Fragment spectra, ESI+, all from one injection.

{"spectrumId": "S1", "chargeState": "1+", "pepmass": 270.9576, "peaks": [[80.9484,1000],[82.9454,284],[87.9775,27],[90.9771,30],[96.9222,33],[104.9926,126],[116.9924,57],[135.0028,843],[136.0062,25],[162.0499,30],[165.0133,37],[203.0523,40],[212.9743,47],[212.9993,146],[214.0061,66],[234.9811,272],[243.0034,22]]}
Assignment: Likely inorganic or metal-containing ion. A better scan would help confirm this. Retention 18 s.

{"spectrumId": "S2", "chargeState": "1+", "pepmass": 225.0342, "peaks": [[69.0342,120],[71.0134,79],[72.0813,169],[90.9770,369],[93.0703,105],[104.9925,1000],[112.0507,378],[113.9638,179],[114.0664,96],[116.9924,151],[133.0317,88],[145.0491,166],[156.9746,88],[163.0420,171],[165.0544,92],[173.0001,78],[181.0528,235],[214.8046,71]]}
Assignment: By mass alone: 93.0703 C7H9+. No confident formula. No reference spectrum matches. Retention 18 s.

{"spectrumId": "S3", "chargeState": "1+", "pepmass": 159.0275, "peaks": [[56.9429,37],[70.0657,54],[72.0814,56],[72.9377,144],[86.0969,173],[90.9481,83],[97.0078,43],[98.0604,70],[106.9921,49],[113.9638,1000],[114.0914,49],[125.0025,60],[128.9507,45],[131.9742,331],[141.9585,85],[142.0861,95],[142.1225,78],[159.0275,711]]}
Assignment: Likely inorganic or metal-containing ion. A better scan would help confirm this. Retention 20 s.

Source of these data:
Source: Homo sapiens
Mass spectrometer: Q Exactive
This injection: material: blood plasma
Dataset: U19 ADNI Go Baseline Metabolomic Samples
